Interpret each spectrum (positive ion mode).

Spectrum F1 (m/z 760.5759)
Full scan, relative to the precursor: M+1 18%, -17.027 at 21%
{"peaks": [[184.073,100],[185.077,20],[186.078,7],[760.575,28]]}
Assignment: Lipid PC 34:2 (C42H80NO8P, [M+H]+); chains and positions are not fixed. The selected precursor is its M+2 isotope peak. Retention time: 7.1 min. Energy setting: 23.

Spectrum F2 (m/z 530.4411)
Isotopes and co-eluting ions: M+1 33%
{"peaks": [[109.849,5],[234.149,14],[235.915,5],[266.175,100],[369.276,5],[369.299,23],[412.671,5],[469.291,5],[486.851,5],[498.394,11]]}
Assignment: Ion formula probably C30H60NO6+. A better scan would help confirm this. Retention time: 7.1 min. Energy setting: 23.

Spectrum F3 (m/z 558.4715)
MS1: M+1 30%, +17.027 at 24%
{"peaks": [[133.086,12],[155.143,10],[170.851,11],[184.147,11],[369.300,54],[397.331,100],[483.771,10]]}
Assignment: Main product ions: 397.331 C24H45O4+, 369.300 C22H41O4+. Ion formula probably C32H64NO6+. Retention time: 7.1 min. Energy setting: 23.

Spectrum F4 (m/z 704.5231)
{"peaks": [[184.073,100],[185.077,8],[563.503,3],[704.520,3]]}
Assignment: Likely the lipid PC 30:1 (C38H74NO8P, [M+H]+). The spectrum may be mixed. Retention time: 7.1 min. Energy setting: 23.

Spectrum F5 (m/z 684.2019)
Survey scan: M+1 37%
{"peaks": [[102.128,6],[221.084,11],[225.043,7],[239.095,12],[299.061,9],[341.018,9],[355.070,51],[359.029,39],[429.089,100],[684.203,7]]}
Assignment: Reads as siloxane background ion. Retention time: 7.1 min. Energy setting: 23.

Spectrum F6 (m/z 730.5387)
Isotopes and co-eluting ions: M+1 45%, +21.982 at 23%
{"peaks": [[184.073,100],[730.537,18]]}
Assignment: Ion C40H77NO8P+, likely [M+H]+ of C40H76NO8P; structure open. Class: Glycerophospholipids. A better scan would help confirm this. Retention time: 7.1 min. Energy setting: 23.

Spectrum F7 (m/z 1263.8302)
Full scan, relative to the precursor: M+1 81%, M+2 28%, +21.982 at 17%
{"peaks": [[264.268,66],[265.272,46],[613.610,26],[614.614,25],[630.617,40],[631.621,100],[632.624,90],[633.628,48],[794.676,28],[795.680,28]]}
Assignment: Main product ions: 795.680 C47H91N2O7+, 264.268 C18H34N+. Composition C65H119N2O21+; not identified further. Much of the strong signal is not assigned to this ion. Retention time: 7.1 min. Energy setting: 23.

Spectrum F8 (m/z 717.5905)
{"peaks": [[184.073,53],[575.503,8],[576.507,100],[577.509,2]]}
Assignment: Composition C40H82N2O6P+; not identified further. The spectrum may be mixed. Retention time: 7.2 min. Energy setting: 23.

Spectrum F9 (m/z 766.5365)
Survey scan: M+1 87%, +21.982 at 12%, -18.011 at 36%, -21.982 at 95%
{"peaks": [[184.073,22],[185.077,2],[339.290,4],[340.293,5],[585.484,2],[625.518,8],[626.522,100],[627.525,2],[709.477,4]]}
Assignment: Ion formula probably C41H78NNaO8P+. Another ion of the same compound would help confirm this. Retention time: 7.2 min. Energy setting: 23.

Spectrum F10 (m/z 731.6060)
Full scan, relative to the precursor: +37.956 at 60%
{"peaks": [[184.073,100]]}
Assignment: Composition C41H84N2O6P+; not identified further. Class: Sphingolipids. A better scan would help confirm this. Retention time: 7.2 min. Energy setting: 23.

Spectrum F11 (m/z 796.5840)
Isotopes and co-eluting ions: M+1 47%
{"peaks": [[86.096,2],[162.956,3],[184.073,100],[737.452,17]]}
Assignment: Ion formula probably C45H83NO8P+. Class: Glycerophospholipids. Retention time: 7.2 min. Energy setting: 23.

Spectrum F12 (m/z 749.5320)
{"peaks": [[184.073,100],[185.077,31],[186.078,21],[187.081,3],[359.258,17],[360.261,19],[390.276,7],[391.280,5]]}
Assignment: Composition C43H75NO7P+; not identified further. Class: Glycerophospholipids. The selected precursor is its M+1 isotope peak. The spectrum may be mixed. Retention time: 7.3 min. Energy setting: 23.

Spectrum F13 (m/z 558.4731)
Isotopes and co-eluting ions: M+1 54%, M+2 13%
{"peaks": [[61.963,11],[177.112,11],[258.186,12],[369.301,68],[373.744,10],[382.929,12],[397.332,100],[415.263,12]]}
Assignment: Fragment formulas: 397.332 C24H45O4+, 258.186 C17H24NO+. Ion formula probably C32H64NO6+. Retention time: 7.3 min. Energy setting: 23.

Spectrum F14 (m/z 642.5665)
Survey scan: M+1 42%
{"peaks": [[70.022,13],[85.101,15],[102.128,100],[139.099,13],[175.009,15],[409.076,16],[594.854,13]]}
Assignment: Composition C38H76NO6+; not identified further. Class: Glycerolipids. A better scan would help confirm this. Retention time: 7.3 min. Energy setting: 23.

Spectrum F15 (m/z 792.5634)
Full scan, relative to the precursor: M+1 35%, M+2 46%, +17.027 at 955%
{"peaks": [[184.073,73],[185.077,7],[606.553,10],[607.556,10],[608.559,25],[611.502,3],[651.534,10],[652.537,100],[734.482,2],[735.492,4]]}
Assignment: Ion formula probably C42H81NO10P+. The selected precursor is its M+2 isotope peak. Retention time: 7.3 min. Energy setting: 23.

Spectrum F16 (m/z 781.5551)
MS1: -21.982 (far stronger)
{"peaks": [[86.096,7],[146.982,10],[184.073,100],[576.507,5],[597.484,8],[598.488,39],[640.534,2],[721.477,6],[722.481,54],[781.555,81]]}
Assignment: Ion formula probably C44H79NO8P+. The selected precursor is its M+1 isotope peak. Retention time: 7.3 min. Energy setting: 23.

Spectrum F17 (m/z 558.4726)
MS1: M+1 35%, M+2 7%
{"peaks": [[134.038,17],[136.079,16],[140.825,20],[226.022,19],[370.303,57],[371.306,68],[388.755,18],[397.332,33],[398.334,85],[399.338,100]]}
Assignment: Ion formula probably C32H64NO6+. Much of the strong signal is not assigned to this ion. Retention time: 7.4 min. Energy setting: 23.

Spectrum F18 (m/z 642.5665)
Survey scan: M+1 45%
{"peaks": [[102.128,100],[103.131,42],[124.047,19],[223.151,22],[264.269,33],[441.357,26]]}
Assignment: Composition C38H76NO6+; not identified further. Class: Glycerolipids. A better scan would help confirm this. Retention time: 7.4 min. Energy setting: 23.

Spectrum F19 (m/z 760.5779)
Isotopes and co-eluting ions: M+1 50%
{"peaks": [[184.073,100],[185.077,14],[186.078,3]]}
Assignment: Likely the lipid PC 34:2 (C42H80NO8P, [M+H]+). The selected precursor is its M+2 isotope peak. Retention time: 7.4 min. Energy setting: 23.

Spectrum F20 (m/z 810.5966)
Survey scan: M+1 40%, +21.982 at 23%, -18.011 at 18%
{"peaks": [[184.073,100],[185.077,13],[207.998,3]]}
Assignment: Ion formula probably C44H86NNaO8P+. Another ion of the same compound would help confirm this. Retention time: 7.4 min. Energy setting: 23.

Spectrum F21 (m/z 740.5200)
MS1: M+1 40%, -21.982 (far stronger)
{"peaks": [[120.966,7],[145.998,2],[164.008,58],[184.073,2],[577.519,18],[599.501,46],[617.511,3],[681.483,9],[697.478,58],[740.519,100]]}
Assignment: Likely the lipid PE 34:1 (C39H76NO8P, [M+Na]+). Another ion of the same compound would help confirm this. Retention time: 7.5 min. Energy setting: 23.

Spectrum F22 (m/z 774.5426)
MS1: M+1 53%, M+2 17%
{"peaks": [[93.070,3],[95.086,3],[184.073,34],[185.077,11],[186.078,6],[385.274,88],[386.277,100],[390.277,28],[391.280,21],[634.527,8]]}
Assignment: Main product ions: 390.277 C20H41NO4P+, 385.274 C25H37O3+, 184.073 C5H15NO4P+. Composition C45H77NO7P+; not identified further. Class: Glycerophospholipids. Retention time: 7.5 min. Energy setting: 23.

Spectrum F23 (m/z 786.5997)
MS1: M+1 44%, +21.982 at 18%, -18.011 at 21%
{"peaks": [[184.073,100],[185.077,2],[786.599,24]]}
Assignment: Ion formula probably C44H85NO8P+. Class: Glycerophospholipids. Retention time: 7.5 min. Energy setting: 23.

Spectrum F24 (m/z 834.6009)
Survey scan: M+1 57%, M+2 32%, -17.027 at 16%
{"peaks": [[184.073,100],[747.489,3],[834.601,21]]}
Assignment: Ion C48H85NO8P+, likely [M+H]+ of C48H84NO8P; structure open. Class: Glycerophospholipids. Retention time: 7.5 min. Energy setting: 23.

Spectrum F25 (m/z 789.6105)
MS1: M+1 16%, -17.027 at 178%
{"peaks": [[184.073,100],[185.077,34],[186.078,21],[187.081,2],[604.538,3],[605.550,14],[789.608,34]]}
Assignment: Ion formula probably C43H86N2O8P+. Retention time: 7.5 min. Energy setting: 23.

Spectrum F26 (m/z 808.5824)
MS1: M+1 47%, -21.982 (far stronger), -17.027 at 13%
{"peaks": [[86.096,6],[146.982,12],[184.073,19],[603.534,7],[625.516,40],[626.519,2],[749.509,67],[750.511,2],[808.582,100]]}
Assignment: Fragments: 749.509 C41H75NaO8P+, 146.982 C2H5NaO4P+. Ion formula probably C44H84NNaO8P+. Class: Glycerophospholipids. Retention time: 7.6 min. Energy setting: 23.

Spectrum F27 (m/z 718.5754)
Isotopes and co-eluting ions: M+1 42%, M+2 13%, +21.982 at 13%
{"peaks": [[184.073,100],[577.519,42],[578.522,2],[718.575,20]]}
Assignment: Assigned ions: 577.519 C37H69O4+, 184.073 C5H15NO4P+. Likely the lipid PC O-32:1 (C40H80NO7P, [M+H]+). Retention time: 7.6 min. Energy setting: 23.

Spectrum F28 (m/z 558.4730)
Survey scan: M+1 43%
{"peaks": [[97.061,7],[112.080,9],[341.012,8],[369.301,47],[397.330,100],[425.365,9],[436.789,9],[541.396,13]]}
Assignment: Ion C32H64NO6+, likely [M+NH4]+ of C32H60O6; structure open. Class: Glycerolipids. Retention time: 7.6 min. Energy setting: 23.

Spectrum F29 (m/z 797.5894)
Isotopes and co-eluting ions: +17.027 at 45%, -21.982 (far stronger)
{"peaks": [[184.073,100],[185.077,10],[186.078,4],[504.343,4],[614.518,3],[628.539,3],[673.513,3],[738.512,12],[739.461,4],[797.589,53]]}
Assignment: Ion formula probably C45H83NO8P+. Retention time: 7.6 min. Energy setting: 23.

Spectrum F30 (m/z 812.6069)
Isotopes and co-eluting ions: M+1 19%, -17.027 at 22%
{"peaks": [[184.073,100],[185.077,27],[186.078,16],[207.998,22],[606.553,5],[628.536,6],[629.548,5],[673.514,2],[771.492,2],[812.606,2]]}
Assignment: Lipid PC 38:4 (C46H84NO8P, [M+H]+); chains and positions are not fixed. The selected precursor is its M+2 isotope peak. Retention time: 7.7 min. Energy setting: 23.

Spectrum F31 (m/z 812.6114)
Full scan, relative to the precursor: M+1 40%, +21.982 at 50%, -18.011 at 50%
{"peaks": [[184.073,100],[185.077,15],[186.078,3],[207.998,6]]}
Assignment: Ion formula probably C44H88NNaO8P+. Another ion of the same compound would help confirm this. Retention time: 7.7 min. Energy setting: 23.

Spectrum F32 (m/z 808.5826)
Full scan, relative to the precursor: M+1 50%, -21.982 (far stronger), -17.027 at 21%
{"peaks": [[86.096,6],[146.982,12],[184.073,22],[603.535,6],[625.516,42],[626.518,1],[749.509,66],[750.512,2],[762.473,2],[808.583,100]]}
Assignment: Main product ions: 749.509 C41H75NaO8P+, 603.535 C39H71O4+, 146.982 C2H5NaO4P+, 86.096 C5H12N+. Ion formula probably C44H84NNaO8P+. Class: Glycerophospholipids. Retention time: 7.8 min. Energy setting: 23.

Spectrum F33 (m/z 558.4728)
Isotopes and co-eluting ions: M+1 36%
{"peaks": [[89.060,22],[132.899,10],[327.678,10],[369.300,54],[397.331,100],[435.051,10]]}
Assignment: Assigned ions: 397.331 C24H45O4+, 369.300 C22H41O4+. Ion formula probably C32H64NO6+. Retention time: 7.8 min. Energy setting: 23.

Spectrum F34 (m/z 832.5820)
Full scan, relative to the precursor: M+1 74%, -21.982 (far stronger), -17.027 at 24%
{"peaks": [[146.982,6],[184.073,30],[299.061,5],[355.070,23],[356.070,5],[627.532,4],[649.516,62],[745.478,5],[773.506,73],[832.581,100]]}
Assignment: Assigned ions: 745.478 C41H71NaO8P+, 627.532 C39H72NaO4+, 146.982 C2H5NaO4P+. Ion formula probably C46H84NNaO8P+. Class: Glycerophospholipids. Retention time: 7.8 min. Energy setting: 23.

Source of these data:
Sample origin: Homo sapiens
Instrument: Thermo Orbitrap Exploris 240
Material: cultured fibroblast cells
Strain: HFF-hTERT fibroblasts
Time: 48 hours post infection
Treatment: HCMV infection (TB40/E-GFP)
Sample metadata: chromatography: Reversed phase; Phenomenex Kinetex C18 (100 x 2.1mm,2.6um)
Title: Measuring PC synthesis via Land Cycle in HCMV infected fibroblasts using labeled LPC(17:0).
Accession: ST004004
